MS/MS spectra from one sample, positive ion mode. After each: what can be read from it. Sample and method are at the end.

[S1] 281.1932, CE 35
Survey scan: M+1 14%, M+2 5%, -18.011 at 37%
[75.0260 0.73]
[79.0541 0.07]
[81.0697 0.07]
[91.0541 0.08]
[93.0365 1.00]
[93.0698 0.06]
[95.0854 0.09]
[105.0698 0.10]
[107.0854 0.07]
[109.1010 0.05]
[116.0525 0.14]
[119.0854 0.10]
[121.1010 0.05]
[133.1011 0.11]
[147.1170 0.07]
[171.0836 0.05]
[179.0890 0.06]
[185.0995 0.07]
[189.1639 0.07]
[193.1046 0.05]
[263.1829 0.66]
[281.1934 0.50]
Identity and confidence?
Candidate ion formulas, none certain: C17H29OS+ (score 0.54, explains 95%). Under C17H29OS+: main product ions: 263.1829 C17H27S+, 193.1046 C12H17S+, 189.1639 C14H21+, 185.0995 C10H17OS+, 179.0890 C11H15S+, 171.0836 C9H15OS+, 147.1170 C11H15+, 133.1011 C10H13+, 121.1010 C9H13+, 119.0854 C9H11+, 109.1010 C8H13+, 107.0854 C8H11+, 105.0698 C8H9+, 95.0854 C7H11+, 93.0698 C7H9+, 93.0365 C3H9OS+, 91.0541 C7H7+, 81.0697 C6H9+, 79.0541 C6H7+, 75.0260 C3H7S+. Neutral losses: H2O to 263.1829. Elutes at 455 s.

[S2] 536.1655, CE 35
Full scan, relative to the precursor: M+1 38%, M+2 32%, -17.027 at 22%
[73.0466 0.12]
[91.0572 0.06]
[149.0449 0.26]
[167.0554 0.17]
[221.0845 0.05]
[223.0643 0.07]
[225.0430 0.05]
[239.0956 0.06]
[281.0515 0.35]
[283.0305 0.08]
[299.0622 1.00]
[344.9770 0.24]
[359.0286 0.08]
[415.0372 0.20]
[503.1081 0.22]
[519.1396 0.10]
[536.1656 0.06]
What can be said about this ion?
Neutral losses: NH3 to 519.1396. By mass alone: 149.0449 C5H9O5+. Elutes at 452 s.

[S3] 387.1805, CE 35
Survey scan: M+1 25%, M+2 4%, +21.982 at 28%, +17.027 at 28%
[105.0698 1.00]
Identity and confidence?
Tentatively Cc1ccc(C2OC3COC(c4ccc(C)cc4)OC3C(C(O)CO)O2)cc1 (C22H26O6, [M+H]+). Estimated probability 0.66. Elutes at 460 s.
Structure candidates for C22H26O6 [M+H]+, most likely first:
66% Cc1ccc(C2OC3COC(c4ccc(C)cc4)OC3C(C(O)CO)O2)cc1
3% Cc1ccccc1C1OC2COC(c3ccccc3C)OC2C(C(O)CO)O1
31% other
Peak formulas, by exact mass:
105.0698 C8H9+

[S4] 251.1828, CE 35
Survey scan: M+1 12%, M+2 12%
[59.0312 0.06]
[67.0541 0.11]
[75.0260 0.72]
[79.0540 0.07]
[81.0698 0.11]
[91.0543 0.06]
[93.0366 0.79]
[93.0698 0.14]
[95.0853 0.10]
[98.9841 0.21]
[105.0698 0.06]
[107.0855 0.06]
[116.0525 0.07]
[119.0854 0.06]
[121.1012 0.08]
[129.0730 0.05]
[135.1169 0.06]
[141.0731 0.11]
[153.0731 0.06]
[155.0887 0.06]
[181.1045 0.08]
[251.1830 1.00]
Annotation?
By mass alone: 135.1169 C10H15+, 121.1012 C9H13+, 119.0854 C9H11+, 107.0855 C8H11+, 105.0698 C8H9+, 95.0853 C7H11+, 93.0698 C7H9+, 91.0543 C7H7+, 81.0698 C6H9+, 79.0540 C6H7+, 67.0541 C5H7+. Elutes at 465 s.

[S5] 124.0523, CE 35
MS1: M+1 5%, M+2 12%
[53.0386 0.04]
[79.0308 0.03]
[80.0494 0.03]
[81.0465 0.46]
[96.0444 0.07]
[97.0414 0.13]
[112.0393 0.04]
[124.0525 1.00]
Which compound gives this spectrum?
Candidate ion formulas, none certain: C3H11NO2P+ (score 0.27, explains 50%). Neutral losses: HCN to 97.0414, HNCO to 81.0465. By mass alone: 96.0444 C5H6NO+, 80.0494 C5H6N+, 53.0386 C4H5+. Elutes at 463 s.

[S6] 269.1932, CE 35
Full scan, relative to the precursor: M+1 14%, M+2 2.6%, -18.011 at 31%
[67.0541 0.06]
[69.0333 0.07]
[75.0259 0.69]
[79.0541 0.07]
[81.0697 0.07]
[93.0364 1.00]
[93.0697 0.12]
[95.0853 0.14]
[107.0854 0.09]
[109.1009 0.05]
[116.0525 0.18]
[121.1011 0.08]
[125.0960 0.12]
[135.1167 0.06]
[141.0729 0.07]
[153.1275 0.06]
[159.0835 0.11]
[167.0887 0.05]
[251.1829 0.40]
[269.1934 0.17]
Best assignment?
Candidate ion formulas, none certain: C16H29OS+ (score 0.87, explains 94%). Under C16H29OS+: main product ions: 251.1829 C16H27S+, 167.0887 C10H15S+, 159.0835 C8H15OS+, 153.1275 C10H17O+, 141.0729 C8H13S+, 135.1167 C10H15+, 125.0960 C8H13O+, 121.1011 C9H13+, 109.1009 C8H13+, 107.0854 C8H11+, 95.0853 C7H11+, 93.0697 C7H9+, 93.0364 C3H9OS+, 81.0697 C6H9+, 79.0541 C6H7+, 75.0259 C3H7S+, 69.0333 C4H5O+, 67.0541 C5H7+. Neutral losses: H2O to 251.1829. Elutes at 461 s.

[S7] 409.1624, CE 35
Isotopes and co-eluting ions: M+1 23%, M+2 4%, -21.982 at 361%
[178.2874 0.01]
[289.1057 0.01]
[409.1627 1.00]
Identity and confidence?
The ion is C22H26NaO6+. Another ion of the same compound would help confirm this. Elutes at 460 s.

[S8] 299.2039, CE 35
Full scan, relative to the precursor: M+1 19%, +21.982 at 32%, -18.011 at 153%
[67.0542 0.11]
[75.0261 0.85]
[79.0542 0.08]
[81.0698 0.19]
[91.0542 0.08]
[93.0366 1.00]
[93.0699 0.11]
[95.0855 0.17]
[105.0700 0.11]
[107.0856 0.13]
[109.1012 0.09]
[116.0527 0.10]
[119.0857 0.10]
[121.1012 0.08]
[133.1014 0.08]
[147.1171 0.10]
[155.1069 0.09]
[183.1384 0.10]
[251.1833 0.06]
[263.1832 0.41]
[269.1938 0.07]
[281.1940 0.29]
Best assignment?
Best ion formula, uncertain: C17H31O2S+. Estimated probability 0.51. Elutes at 451 s.
Peak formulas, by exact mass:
281.1940 C17H29OS+
269.1938 C16H29OS+
263.1832 C17H27S+
251.1833 C16H27S+
183.1384 C11H19O2+
155.1069 C9H15O2+
147.1171 C11H15+
133.1014 C10H13+
121.1012 C9H13+
119.0857 C9H11+
109.1012 C8H13+
107.0856 C8H11+
105.0700 C8H9+
95.0855 C7H11+
93.0699 C7H9+
93.0366 C3H9OS+
91.0542 C7H7+
81.0698 C6H9+
79.0542 C6H7+
75.0261 C3H7S+
67.0542 C5H7+

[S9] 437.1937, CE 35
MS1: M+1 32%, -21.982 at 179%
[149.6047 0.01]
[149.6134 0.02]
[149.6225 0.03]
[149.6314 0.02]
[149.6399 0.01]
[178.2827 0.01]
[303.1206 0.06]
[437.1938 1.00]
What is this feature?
The ion is C24H30NaO6+. A better scan would help confirm this. Elutes at 481 s.

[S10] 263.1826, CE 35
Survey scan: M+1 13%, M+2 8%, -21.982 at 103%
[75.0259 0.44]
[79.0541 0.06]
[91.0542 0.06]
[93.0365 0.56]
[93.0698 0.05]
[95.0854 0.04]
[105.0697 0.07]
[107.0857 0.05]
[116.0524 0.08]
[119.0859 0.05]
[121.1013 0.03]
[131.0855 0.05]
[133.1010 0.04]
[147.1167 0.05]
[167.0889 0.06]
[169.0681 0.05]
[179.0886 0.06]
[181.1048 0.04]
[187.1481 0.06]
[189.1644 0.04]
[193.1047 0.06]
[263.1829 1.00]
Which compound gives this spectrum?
By mass alone: 147.1167 C11H15+, 133.1010 C10H13+, 131.0855 C10H11+, 121.1013 C9H13+, 119.0859 C9H11+, 107.0857 C8H11+, 105.0697 C8H9+, 95.0854 C7H11+, 93.0698 C7H9+, 91.0542 C7H7+, 79.0541 C6H7+. Elutes at 454 s.

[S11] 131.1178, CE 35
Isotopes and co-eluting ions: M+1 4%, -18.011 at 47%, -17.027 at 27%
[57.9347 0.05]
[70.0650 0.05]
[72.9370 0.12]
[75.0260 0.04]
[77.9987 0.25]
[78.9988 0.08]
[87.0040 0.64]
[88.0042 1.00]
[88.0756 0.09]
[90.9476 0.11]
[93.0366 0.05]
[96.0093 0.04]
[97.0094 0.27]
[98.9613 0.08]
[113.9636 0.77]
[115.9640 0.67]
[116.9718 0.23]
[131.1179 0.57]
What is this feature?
Best ion formula, uncertain: C6H15N2O+. Much of the strong signal is not assigned to this ion. Elutes at 478 s.

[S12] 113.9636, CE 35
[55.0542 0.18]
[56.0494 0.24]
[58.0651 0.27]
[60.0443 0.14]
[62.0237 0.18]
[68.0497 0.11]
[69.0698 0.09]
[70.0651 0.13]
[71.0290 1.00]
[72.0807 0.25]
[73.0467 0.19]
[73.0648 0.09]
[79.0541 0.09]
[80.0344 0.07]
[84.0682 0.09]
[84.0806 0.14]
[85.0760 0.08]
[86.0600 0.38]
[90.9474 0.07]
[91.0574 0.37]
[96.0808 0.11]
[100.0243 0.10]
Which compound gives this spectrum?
Unknown. Elutes at 466 s.

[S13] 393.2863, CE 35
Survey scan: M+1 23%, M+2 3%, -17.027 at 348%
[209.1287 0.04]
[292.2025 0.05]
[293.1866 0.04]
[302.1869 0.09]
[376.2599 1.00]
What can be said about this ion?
Tentatively CC(C)(C)C(=O)Nc1cc(NC(=O)C(C)(C)C)cc(NC(=O)C(C)(C)C)c1 (C21H33N3O3, [M+NH4]+). Likely class: Benzene and substituted derivatives. Estimated probability 0.66. Elutes at 470 s.
Structure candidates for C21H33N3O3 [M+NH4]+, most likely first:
66% CC(C)(C)C(=O)Nc1cc(NC(=O)C(C)(C)C)cc(NC(=O)C(C)(C)C)c1
5% N-[3,5-bis(2-methylbutanoylamino)phenyl]-2-methylbutanamide, CCC(C)C(=O)Nc1cc(NC(=O)C(C)CC)cc(NC(=O)C(C)CC)c1
29% other
Peak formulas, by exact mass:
376.2599 C21H34N3O3+
293.1866 C16H25N2O3+
292.2025 C16H26N3O2+
209.1287 C11H17N2O2+

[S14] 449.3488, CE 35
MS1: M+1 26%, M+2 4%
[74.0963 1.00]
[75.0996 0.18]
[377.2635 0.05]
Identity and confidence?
Candidate ion formulas, none certain: C25H45N4O3+ (score 0.46, explains 60%). By mass alone: 74.0963 C4H12N+. Elutes at 472 s.

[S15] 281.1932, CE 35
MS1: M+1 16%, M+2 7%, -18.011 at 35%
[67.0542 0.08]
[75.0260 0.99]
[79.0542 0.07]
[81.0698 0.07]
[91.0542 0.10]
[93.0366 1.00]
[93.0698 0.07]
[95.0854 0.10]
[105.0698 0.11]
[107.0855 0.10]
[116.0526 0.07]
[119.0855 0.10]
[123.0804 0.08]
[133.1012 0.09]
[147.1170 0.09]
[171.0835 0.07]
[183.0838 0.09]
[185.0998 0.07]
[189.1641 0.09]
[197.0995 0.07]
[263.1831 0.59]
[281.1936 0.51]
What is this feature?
Candidate ion formulas, none certain: C17H29OS+ (score 0.53, explains 97%). Under C17H29OS+: assigned ions: 263.1831 C17H27S+, 197.0995 C11H17OS+, 189.1641 C14H21+, 185.0998 C10H17OS+, 183.0838 C10H15OS+, 171.0835 C9H15OS+, 147.1170 C11H15+, 133.1012 C10H13+, 123.0804 C8H11O+, 119.0855 C9H11+, 107.0855 C8H11+, 105.0698 C8H9+, 95.0854 C7H11+, 93.0698 C7H9+, 93.0366 C3H9OS+, 91.0542 C7H7+, 81.0698 C6H9+, 79.0542 C6H7+, 75.0260 C3H7S+, 67.0542 C5H7+. Neutral losses: H2O to 263.1831. Elutes at 475 s.

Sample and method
Organism: Homo sapiens
Instrument: Thermo Orbitrap Fusion Lumos Tribrid
Study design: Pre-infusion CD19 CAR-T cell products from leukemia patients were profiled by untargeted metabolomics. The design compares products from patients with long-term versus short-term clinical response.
Method: reversed-phase positive mode
Clinical group: leukemia
Material: pre-infusion CD19 CAR-T cells
Run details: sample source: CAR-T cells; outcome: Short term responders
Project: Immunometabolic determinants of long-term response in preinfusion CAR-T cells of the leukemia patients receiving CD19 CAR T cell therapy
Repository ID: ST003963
